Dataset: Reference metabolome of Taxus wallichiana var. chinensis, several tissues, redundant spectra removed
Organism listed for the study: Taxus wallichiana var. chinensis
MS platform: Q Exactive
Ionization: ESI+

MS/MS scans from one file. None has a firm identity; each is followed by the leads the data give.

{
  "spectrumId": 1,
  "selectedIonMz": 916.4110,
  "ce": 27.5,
  "peaks": [[738.3279, 17, "C43H48NO10+ (C7H14O5 lost)"], [590.2740, 23, "C34H40NO8+"], [530.2537, 17, "C32H36NO6+"], [252.1228, 53, "C13H18NO4+"], [237.1273, 28, "C17H17O+"], [209.1326, 16, "C16H17+"], [147.0440, 100, "C9H7O2+"], [134.0964, 76, "C9H12N+"], [131.0491, 30, "C9H7O+"], [119.0494, 63, "C8H7O+"]]
}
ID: Best ion formula, uncertain: C50H62NO15+.

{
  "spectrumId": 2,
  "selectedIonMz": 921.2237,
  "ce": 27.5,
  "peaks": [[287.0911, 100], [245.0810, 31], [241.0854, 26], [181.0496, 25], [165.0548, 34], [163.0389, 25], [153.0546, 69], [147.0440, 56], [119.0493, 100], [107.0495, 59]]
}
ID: Fragments with one fitting formula: 153.0546 C8H9O3+, 107.0495 C7H7O+. No confident formula. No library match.

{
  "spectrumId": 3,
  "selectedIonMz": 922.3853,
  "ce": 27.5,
  "peaks": [[264.1229, 55, "C14H18NO4+"], [218.1177, 5, "C13H16NO2+"], [136.0757, 4], [106.0653, 3], [105.0703, 3], [105.0340, 13, "C7H5O+"], [100.0762, 22, "C5H10NO+"], [91.0546, 5, "C7H7+"], [83.0498, 100, "C5H7O+"]]
}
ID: Tentatively 7-Xylosyl-10-deacetyltaxol B, CC=C(C)C(=O)NC(c1ccccc1)C(O)C(=O)OC1CC2(O)C(OC(=O)c3ccccc3)C3C4(OC(C)=O)COC4CC(OC4OCC(O)C(O)C4O)C3(C)C(=O)C(O)C(=C1C)C2(C)C or a related isomer (C48H59NO17, [M+H]+).
Candidates for C48H59NO17 [M+H]+, with the chance of each: 7-Xylosyl-10-deacetyltaxol B, CC=C(C)C(=O)NC(c1ccccc1)C(O)C(=O)OC1CC2(O)C(OC(=O)c3ccccc3)C3C4(OC(C)=O)COC4CC(OC4OCC(O)C(O)C4O)C3(C)C(=O)C(O)C(=C1C)C2(C)C, p=0.61 | something else, p=0.39

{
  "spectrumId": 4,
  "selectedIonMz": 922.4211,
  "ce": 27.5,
  "peaks": [[280.1542, 100, "C15H22NO4+"], [182.0811, 51, "C9H12NO3+"], [136.0756, 27, "C8H10NO+"], [119.0492, 17, "C8H7O+"], [118.0652, 13, "C8H8N+"], [116.1071, 43, "C6H14NO+"], [105.0339, 15, "C7H5O+"], [99.0810, 36, "C6H11O+"], [91.0548, 61, "C7H7+"], [71.0863, 31, "C5H11+"]]
}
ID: Likely formula C49H63NO16 ([M+H]+, ion C49H64NO16+).
Candidates for C49H63NO16 [M+H]+, with the chance of each: CCCCCC(=O)NC(c1ccccc1)C(O)C(=O)OC1CC2(O)C(OC(=O)c3ccccc3)C3C4(OC(C)=O)COC4CC(C4OCC(O)C(O)C4O)C3(C)C(=O)C(O)C(=C1C)C2(C)C, p=0.12 | CCCCCC(=O)NC(c1ccccc1)C(O)C(=O)OC1CC2C(OC(=O)c3ccccc3)C3C4(OC(C)=O)COC4CC(O)C3(C)C(=O)C(OC3OCC(O)C(O)C3O)C(=C1C)C2(C)C (in silico), p=0.03 | something else, p=0.85

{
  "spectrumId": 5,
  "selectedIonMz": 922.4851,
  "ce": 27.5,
  "peaks": [[470.2593, 14, "C20H40NO11+"], [325.1126, 18, "C12H21O10+"], [163.0599, 12, "C6H11O5+"], [145.0495, 40, "C6H9O4+"], [127.0391, 32, "C6H7O3+"], [111.1172, 25, "C8H15+"], [109.0287, 10, "C6H5O2+"], [97.0289, 22, "C5H5O2+"], [85.0291, 100, "C4H5O2+"], [69.0707, 50, "C5H9+"]]
}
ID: Tentatively CCCCCCCCCCCCCCCC(=O)OCC1OC(OCC2OC(OC3C(CO)OC(O)C(O)C3O)C(O)C(O)C2O)C(O)C(O)C1OC1OC(CO)C(O)C(O)C1O or a related isomer (C40H72O22, [M+NH4]+).
Candidates for C40H72O22 [M+NH4]+, with the chance of each: CCCCCCCCCCCCCCCC(=O)OCC1OC(OCC2OC(OC3C(CO)OC(O)C(O)C3O)C(O)C(O)C2O)C(O)C(O)C1OC1OC(CO)C(O)C(O)C1O, p=0.35 | something else, p=0.65

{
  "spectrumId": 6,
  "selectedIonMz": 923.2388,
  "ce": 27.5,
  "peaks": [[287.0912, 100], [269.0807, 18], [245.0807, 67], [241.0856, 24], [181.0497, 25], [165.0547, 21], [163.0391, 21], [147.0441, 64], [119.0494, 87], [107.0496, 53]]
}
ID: Fragments with one fitting formula: 107.0496 C7H7O+. No confident formula. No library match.

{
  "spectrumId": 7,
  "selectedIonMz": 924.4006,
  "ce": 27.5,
  "peaks": [[266.1386, 100, "C14H20NO4+"], [182.0812, 59, "C9H12NO3+"], [136.0758, 33], [119.0494, 26, "C8H7O+"], [118.0655, 12], [106.0656, 11], [105.0339, 31, "C7H5O+"], [102.0918, 58], [91.0548, 81, "C7H7+"], [85.0654, 37, "C5H9O+"]]
}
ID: Best ion formula, uncertain: C48H62NO17+.

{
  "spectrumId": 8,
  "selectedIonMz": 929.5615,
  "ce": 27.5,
  "peaks": [[285.2212, 100, "C20H29O+"], [267.2105, 22, "C20H27+"], [257.2261, 5, "C19H29+"], [229.1585, 5, "C16H21O+"], [175.1118, 19, "C12H15O+"], [159.1168, 9, "C12H15+"], [147.1168, 10, "C11H15+"], [145.1014, 8, "C11H13+"], [121.1014, 6, "C9H13+"], [109.1015, 19, "C8H13+"]]
}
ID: Best ion formula, uncertain: C52H81O14+.

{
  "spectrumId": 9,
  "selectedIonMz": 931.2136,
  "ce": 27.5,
  "peaks": [[623.1030, 34, "C30H23O15+"], [605.0927, 51, "C30H21O14+"], [485.0709, 31, "C23H17O12+"], [455.0604, 19, "C22H15O11+"], [421.0545, 12, "C22H13O9+"], [301.0343, 100, "C15H9O7+"], [163.0389, 54, "C9H7O3+"], [153.0183, 49, "C7H5O4+"], [139.0390, 24, "C7H7O3+"], [85.0292, 13, "C4H5O2+"]]
}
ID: Best ion formula, uncertain: C42H43O24+.

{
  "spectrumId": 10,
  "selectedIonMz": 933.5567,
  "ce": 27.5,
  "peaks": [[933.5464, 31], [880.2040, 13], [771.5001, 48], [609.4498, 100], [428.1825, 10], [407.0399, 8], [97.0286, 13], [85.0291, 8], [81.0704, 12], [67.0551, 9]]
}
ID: Mass differences fit C12H20O10 to 609.4498. Fragments with one fitting formula: 97.0286 C5H5O2+, 81.0704 C6H9+. No confident formula. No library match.

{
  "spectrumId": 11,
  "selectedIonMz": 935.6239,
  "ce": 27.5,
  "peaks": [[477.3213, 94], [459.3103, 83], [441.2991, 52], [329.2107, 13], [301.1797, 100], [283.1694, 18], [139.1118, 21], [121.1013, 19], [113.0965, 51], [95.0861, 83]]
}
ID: Fragments with one fitting formula: 139.1118 C9H15O+, 121.1013 C9H13+, 113.0965 C7H13O+, 95.0861 C7H11+. No confident formula. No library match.

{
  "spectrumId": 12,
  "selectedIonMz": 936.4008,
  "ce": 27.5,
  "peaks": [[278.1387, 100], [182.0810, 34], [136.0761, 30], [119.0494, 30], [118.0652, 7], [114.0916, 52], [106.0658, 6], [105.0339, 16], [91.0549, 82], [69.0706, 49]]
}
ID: Fragments with one fitting formula: 136.0761 C8H10NO+, 118.0652 C8H8N+, 114.0916 C6H12NO+. No confident formula. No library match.

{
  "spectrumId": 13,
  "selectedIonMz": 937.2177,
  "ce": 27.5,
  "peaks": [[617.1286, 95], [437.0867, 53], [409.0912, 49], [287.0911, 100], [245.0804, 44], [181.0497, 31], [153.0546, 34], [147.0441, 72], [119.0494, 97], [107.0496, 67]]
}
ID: Fragments with one fitting formula: 153.0546 C8H9O3+, 107.0496 C7H7O+. No confident formula. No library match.

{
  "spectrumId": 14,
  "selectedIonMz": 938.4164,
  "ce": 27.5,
  "peaks": [[280.1541, 100, "C15H22NO4+"], [182.0812, 50, "C9H12NO3+"], [136.0757, 21, "C8H10NO+"], [119.0494, 20, "C8H7O+"], [116.1072, 48, "C6H14NO+"], [106.0656, 10, "C7H8N+"], [105.0338, 20, "C7H5O+"], [99.0809, 29, "C6H11O+"], [91.0548, 79, "C7H7+"], [71.0864, 29, "C5H11+"]]
}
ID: [M+H]+ of C49H63NO17; probably 7-Xylosyl-10-deacetyltaxol C, CCCCCC(=O)NC(c1ccccc1)C(O)C(=O)OC1CC2(O)C(OC(=O)c3ccccc3)C3C4(OC(C)=O)COC4CC(OC4OCC(O)C(O)C4O)C3(C)C(=O)C(O)C(=C1C)C2(C)C or a near isomer. Class: Prenol lipids.
Candidates for C49H63NO17 [M+H]+, with the chance of each: 7-Xylosyl-10-deacetyltaxol C, CCCCCC(=O)NC(c1ccccc1)C(O)C(=O)OC1CC2(O)C(OC(=O)c3ccccc3)C3C4(OC(C)=O)COC4CC(OC4OCC(O)C(O)C4O)C3(C)C(=O)C(O)C(=C1C)C2(C)C, p=0.77 | something else, p=0.23

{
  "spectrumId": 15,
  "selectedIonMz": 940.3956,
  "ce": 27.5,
  "peaks": [[509.2151, 9], [264.1231, 65, "C14H18NO4+"], [149.0959, 7, "C10H13O+"], [121.1014, 7, "C9H13+"], [121.0649, 7, "C8H9O+"], [105.0704, 19, "C8H9+"], [105.0340, 29, "C7H5O+"], [100.0760, 26, "C5H10NO+"], [91.0547, 8, "C7H7+"], [83.0498, 100, "C5H7O+"]]
}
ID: Best ion formula, uncertain: C48H62NO18+.
Candidates for C48H61NO18 [M+H]+, with the chance of each: CC(=O)OC12COC1CC(OC1OCC(O)C(O)C1O)C1(C)C(=O)C(O)C3=C(C)C(OC(=O)C(O)C(NC(=O)C(C)C(C)O)c4ccccc4)CC(O)(C(OC(=O)c4ccccc4)C21)C3(C)C, p=0.13 | something else, p=0.87
